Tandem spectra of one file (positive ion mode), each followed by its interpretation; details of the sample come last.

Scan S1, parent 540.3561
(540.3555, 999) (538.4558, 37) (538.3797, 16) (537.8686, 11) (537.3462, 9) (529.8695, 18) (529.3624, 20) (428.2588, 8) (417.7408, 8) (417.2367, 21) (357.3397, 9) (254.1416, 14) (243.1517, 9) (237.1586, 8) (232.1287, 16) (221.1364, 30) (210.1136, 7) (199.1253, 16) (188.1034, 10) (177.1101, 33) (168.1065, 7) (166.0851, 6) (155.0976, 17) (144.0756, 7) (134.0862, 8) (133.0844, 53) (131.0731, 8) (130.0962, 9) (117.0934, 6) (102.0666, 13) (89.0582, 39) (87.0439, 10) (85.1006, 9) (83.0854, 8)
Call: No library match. No formula scored well. Low-mass fragments fit 87.0439 C4H7O2+, 85.1006 C6H13+, 83.0854 C6H11+. Retention 7.5 min.

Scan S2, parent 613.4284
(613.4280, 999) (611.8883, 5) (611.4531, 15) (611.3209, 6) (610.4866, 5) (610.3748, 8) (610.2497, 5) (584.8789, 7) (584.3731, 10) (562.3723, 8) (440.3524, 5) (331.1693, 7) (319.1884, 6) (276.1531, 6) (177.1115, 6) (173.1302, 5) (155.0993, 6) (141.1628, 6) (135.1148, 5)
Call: The ion is C32H62NaO9+. This scan alone may not settle the call. Retention 7.5 min.

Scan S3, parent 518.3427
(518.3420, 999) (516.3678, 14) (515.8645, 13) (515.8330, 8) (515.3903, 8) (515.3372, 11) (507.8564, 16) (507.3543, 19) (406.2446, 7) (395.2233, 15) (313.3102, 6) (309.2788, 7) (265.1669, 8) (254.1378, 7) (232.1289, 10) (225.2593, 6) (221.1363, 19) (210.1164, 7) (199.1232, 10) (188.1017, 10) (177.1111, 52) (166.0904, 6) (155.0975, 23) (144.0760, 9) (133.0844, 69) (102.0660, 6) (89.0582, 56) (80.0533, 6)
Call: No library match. No formula scored well. Low-mass fragments fit 144.0760 C5H10N3O2+, 102.0660 C3H8N3O+. Retention 7.5 min.

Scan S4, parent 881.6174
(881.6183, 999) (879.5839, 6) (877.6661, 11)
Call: Best ion formula, uncertain: C44H90NaO15+. Another ion of the same compound would help confirm this. Retention 7.5 min.

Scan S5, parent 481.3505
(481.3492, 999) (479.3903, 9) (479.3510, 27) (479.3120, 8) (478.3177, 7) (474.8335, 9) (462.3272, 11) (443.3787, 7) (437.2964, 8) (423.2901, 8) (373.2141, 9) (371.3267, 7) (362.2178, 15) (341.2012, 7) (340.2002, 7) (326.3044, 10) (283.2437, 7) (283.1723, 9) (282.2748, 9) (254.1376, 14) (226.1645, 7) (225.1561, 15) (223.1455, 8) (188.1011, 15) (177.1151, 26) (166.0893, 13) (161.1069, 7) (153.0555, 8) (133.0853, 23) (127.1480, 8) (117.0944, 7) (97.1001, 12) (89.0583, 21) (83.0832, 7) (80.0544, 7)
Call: The ion is C26H50NaO6+. Another ion of the same compound would help confirm this. Retention 7.5 min.

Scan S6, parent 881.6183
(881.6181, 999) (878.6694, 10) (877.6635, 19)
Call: Best ion formula, uncertain: C44H90NaO15+. Another ion of the same compound would help confirm this. Retention 7.6 min.

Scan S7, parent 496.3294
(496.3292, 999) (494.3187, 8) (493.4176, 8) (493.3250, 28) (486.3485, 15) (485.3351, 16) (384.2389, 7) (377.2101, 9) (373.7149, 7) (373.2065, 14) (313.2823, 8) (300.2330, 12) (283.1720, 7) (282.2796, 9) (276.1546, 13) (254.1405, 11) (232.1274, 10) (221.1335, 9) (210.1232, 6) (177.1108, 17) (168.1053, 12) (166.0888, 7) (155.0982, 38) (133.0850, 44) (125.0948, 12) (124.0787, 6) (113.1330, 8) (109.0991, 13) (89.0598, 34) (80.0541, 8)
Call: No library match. No formula scored well. Low-mass fragments fit 113.1330 C8H17+, 89.0598 C4H9O2+. Often a marker: 89.0598 (polyethylene glycol unit); isomers are possible. Retention 7.6 min.

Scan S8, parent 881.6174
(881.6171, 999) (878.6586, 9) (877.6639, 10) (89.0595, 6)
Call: Best ion formula, uncertain: C44H90NaO15+. Another ion of the same compound would help confirm this. Retention 7.6 min.

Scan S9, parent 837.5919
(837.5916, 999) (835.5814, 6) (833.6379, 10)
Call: Best ion formula, uncertain: C42H86NaO14+. Another ion of the same compound would help confirm this. Retention 7.6 min.

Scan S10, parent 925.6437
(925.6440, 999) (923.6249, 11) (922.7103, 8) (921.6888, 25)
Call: Best ion formula, uncertain: C46H94NaO16+. Another ion of the same compound would help confirm this. Retention 7.6 min.

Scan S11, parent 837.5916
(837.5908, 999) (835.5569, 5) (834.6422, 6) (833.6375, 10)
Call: Best ion formula, uncertain: C42H86NaO14+. Another ion of the same compound would help confirm this. Retention 7.6 min.

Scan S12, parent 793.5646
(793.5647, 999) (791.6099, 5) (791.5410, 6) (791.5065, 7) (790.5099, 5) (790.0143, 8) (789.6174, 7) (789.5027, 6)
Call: Best ion formula, uncertain: C40H82NaO13+. Another ion of the same compound would help confirm this. Retention 7.6 min.

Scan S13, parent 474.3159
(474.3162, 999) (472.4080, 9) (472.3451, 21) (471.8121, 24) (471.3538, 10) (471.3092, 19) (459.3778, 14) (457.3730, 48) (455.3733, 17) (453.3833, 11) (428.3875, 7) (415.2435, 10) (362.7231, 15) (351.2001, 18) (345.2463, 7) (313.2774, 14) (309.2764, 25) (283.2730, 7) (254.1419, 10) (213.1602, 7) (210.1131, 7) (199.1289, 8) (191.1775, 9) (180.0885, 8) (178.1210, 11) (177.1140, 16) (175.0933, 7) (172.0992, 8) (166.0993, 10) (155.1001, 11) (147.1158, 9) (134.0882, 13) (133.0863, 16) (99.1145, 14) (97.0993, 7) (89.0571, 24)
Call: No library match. No formula scored well. Low-mass fragments fit 147.1158 C11H15+, 133.0863 C6H13O3+. Often a marker: 133.0863 (polyethylene glycol unit); isomers are possible. Retention 7.6 min.

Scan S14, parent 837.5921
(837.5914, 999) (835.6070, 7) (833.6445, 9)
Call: Best ion formula, uncertain: C42H86NaO14+. Another ion of the same compound would help confirm this. Retention 7.6 min.

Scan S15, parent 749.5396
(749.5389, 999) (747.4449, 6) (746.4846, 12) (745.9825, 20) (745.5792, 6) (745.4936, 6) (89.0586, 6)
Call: Best ion formula, uncertain: C38H78NaO12+. Another ion of the same compound would help confirm this. Retention 7.6 min.

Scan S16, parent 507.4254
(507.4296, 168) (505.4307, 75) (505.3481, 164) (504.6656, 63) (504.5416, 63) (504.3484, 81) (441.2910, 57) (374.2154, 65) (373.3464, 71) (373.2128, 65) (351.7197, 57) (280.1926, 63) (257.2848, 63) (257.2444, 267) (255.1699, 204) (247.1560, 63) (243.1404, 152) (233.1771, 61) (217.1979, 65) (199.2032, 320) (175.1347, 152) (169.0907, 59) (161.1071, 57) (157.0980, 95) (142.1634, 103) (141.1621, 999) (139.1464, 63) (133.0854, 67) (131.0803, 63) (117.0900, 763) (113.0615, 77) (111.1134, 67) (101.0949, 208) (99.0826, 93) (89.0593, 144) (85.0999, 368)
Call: Best ion formula, uncertain: C28H59O7+. This scan alone may not settle the call. Much of the strong signal is not assigned to this ion. Retention 7.6 min.
